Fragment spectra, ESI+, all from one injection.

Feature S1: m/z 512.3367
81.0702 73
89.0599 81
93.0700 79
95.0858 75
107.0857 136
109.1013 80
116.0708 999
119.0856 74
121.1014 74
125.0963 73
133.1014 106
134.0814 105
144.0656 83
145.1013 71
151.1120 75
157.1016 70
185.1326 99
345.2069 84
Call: Candidate ion formulas, none certain: C31H46NO5+ (100% of fragment height). Assuming C31H46NO5+: fragment formulas: 345.2069 C21H29O4+, 185.1326 C14H17+, 157.1016 C12H13+, 151.1120 C10H15O+, 145.1013 C11H13+, 144.0656 C6H10NO3+, 134.0814 C5H12NO3+, 133.1014 C10H13+, 125.0963 C8H13O+, 121.1014 C9H13+, 119.0856 C9H11+, 116.0708 C5H10NO2+, 109.1013 C8H13+, 107.0857 C8H11+, 95.0858 C7H11+, 93.0700 C7H9+, 81.0702 C6H9+. RT 10.3 min.

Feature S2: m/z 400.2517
79.0545 362 C6H7+
81.0701 426 C6H9+
91.0543 414 C7H7+
93.0700 541 C7H9+
95.0856 543 C7H11+
105.0700 427 C8H9+
107.0857 458 C8H11+
109.1013 366 C8H13+
113.0420 433 C6H9S+
115.0577 619 C6H11S+
119.0856 486 C9H11+
133.1013 454 C10H13+
145.0681 370 C7H13OS+
175.0156 498
211.1482 347 C16H19+
319.1730 679 C19H27O2S+
351.1975 956
355.2028 999
Call: Best ion formula, uncertain: C21H38NO4S+. Estimated probability 0.56. RT 10.6 min.

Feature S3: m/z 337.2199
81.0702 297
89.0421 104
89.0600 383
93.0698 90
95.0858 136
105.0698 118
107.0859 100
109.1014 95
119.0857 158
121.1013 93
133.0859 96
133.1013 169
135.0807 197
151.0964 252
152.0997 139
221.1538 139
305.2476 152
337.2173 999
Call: Fragments with one fitting formula: 135.0807 C9H11O+, 133.1013 C10H13+, 133.0859 C6H13O3+, 121.1013 C9H13+, 119.0857 C9H11+, 109.1014 C8H13+, 107.0859 C8H11+, 105.0698 C8H9+, 95.0858 C7H11+, 93.0698 C7H9+, 89.0600 C4H9O2+, 81.0702 C6H9+. Often a marker: 133.0859 (polyethylene glycol unit), 89.0600 (polyethylene glycol unit); isomers are possible. RT 11.1 min.

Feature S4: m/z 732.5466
83.0858 32
85.1014 168 C6H13+
87.0443 131 C4H7O2+
89.0599 999 C4H9O2+
95.0856 33
97.1014 47 C7H13+
107.0857 27
109.1017 26
111.1170 34
117.0912 97 C6H13O2+
119.0856 31
131.0702 29
133.0861 512 C6H13O3+
175.0964 26
177.1124 118 C8H17O4+
184.0732 45
257.2472 54 C16H33O2+
301.2741 26
Call: Tentatively CCCCCCCCCCCCOCCOCCOCCOCCOCCOCCOCCOCCOCCOCCOCCOCCO or a related isomer (C36H74O13, [M+NH4]+). Estimated probability 0.53. RT 10.6 min.
Structure candidates for C36H74O13 [M+NH4]+, most likely first: CCCCCCCCCCCCOCCOCCOCCOCCOCCOCCOCCOCCOCCOCCOCCOCCO: 0.53; none of these: 0.47

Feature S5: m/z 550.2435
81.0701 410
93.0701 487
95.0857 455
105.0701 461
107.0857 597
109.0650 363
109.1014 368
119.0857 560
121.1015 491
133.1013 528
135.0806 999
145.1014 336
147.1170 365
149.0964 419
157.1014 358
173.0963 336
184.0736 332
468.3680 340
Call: Candidate ion formulas, none certain: C31H36NO8+ (96% of fragment height). Assuming C31H36NO8+: peaks explained: 173.0963 C12H13O+, 157.1014 C12H13+, 149.0964 C10H13O+, 147.1170 C11H15+, 145.1014 C11H13+, 135.0806 C9H11O+, 133.1013 C10H13+, 121.1015 C9H13+, 119.0857 C9H11+, 109.1014 C8H13+, 109.0650 C7H9O+, 107.0857 C8H11+, 105.0701 C8H9+, 95.0857 C7H11+, 93.0701 C7H9+, 81.0701 C6H9+. RT 10.3 min.

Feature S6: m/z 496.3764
81.0701 14
86.0966 90 C5H12N+
93.0700 13
95.0857 13
104.1071 999 C5H14NO+
105.0700 21
107.0856 15
119.0858 14
121.1013 16
125.0000 57 C2H6O4P+
133.1013 13
144.0657 25
159.1171 13
184.0736 128 C5H15NO4P+
355.3211 36
415.2107 11
447.2383 12
496.3770 176 C25H55NO6P+ precursor
Call: Likely the lipid LPC O-17:0 (C25H54NO6P, [M+H]+). Estimated probability 0.79. RT 10.4 min.

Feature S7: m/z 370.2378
81.0701 46 C6H9+
85.1012 29 C6H13+
89.0599 62
93.0700 44 C7H9+
95.0856 51 C7H11+
107.0855 25 C8H11+
109.1013 44 C8H13+
119.0858 27 C9H11+
121.0649 178 C8H9O+
133.0860 42
165.0912 136 C10H13O2+
215.1797 87 C16H23+
227.1280 203
233.1538 51 C15H21O2+
328.2274 244 C21H30NO2+
335.2938 34
356.2221 47 C22H30NO3+
370.2385 999 C23H32NO3+ precursor
Call: Best ion formula, uncertain: C23H32NO3+. Estimated probability 0.75. RT 10.5 min.

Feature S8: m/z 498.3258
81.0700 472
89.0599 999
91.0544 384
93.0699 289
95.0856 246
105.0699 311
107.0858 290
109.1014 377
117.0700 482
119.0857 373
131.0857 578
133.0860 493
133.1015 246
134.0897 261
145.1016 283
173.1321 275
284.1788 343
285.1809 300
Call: Fragments with one fitting formula: 145.1016 C11H13+, 133.1015 C10H13+, 133.0860 C6H13O3+, 131.0857 C10H11+, 119.0857 C9H11+, 117.0700 C9H9+, 109.1014 C8H13+, 107.0858 C8H11+, 105.0699 C8H9+, 95.0856 C7H11+, 93.0699 C7H9+, 91.0544 C7H7+, 89.0599 C4H9O2+, 81.0700 C6H9+. Often a marker: 133.0860 (polyethylene glycol unit), 91.0544 (benzyl or tropylium), 89.0599 (polyethylene glycol unit); isomers are possible. RT 11.1 min.

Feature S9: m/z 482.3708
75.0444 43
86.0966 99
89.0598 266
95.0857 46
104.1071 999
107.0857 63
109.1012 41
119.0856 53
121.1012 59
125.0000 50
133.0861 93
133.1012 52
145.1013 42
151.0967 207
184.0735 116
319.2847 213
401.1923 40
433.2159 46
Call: Fragments with one fitting formula: 151.0967 C6H15O4+, 133.1012 C10H13+, 133.0861 C6H13O3+, 121.1012 C9H13+, 119.0856 C9H11+, 107.0857 C8H11+, 104.1071 C5H14NO+, 89.0598 C4H9O2+, 86.0966 C5H12N+. Often a marker: 104.1071 (choline), 89.0598 (polyethylene glycol unit); isomers are possible. RT 10.3 min.

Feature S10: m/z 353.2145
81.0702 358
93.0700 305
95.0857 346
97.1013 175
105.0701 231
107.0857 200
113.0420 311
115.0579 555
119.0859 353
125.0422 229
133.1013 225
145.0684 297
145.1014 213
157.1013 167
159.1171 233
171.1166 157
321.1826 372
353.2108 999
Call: Fragments with one fitting formula: 159.1171 C12H15+, 145.1014 C11H13+, 133.1013 C10H13+, 119.0859 C9H11+, 107.0857 C8H11+, 105.0701 C8H9+, 97.1013 C7H13+, 95.0857 C7H11+, 93.0700 C7H9+, 81.0702 C6H9+. RT 10.7 min.

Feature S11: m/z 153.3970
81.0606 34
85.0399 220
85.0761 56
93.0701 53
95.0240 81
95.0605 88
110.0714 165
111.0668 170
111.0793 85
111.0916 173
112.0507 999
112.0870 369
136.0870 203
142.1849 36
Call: Not annotated. RT 10.8 min.

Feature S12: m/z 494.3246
79.0545 131 C6H7+
81.0702 183 C6H9+
95.0858 181 C7H11+
97.1014 236 C7H13+
107.0857 170 C8H11+
109.1014 176 C8H13+
111.0806 544 C7H11O+
125.0963 259 C8H13O+
133.1014 160 C10H13+
143.0704 742 C7H11O3+
151.0963 132 C6H15O4+
157.0865 749 C8H13O3+
175.0969 999 C8H15O4+
185.1174 170 C10H17O3+
189.1644 179 C14H21+
203.1279 894 C10H19O4+
217.1944 132 C16H25+
235.2062 278 C16H27O+
Call: Best ion formula, uncertain: C24H49NO7P+. Estimated probability 0.57. RT 11.2 min.

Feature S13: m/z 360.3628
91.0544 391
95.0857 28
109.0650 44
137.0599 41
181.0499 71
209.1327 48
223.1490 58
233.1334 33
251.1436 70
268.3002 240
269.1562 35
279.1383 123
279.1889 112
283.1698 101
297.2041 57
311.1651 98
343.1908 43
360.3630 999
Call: Ion formula C25H46N+; adduct and structure open. RT 10.5 min.

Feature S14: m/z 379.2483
81.0701 810 C6H9+
93.0700 683 C7H9+
95.0856 703 C7H11+
107.0856 915 C8H11+
109.1012 594 C8H13+
119.0857 710 C9H11+
133.1012 705 C10H13+
145.1013 820 C11H13+
157.1015 639 C12H13+
159.1171 602 C12H15+
171.1170 608 C13H15+
199.1118 748 C14H15O+
217.1224 706 C14H17O2+
265.1594 950 C19H21O+
269.1896 857 C19H25O+
287.2002 805 C19H27O2+
315.1954 999 C20H27O3+
347.2258 826
Call: Likely formula C22H34O5 ([M+H]+, ion C22H35O5+). Estimated probability 0.83. RT 10.5 min.

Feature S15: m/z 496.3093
79.0546 620 C6H7+
81.0702 934 C6H9+
91.0544 753 C7H7+
93.0701 698 C7H9+
95.0857 423 C7H11+
105.0701 536 C8H9+
107.0857 391 C8H11+
117.0548 999 C5H9O3+
117.0699 759 C9H9+
119.0857 743 C9H11+
129.0701 563 C10H9+
131.0857 710 C10H11+
133.1012 392 C10H13+
143.0858 579 C11H11+
145.1014 487 C11H13+
157.1015 501 C12H13+
159.1171 389 C12H15+
171.1172 443 C13H15+
Call: Best ion formula, uncertain: C27H46NO5S+. Estimated probability 0.52. RT 11.0 min.

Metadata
Source given for the study: Ocean Environmental Samples
Acquired on: Q Exactive
Method: Q Exactive
Title: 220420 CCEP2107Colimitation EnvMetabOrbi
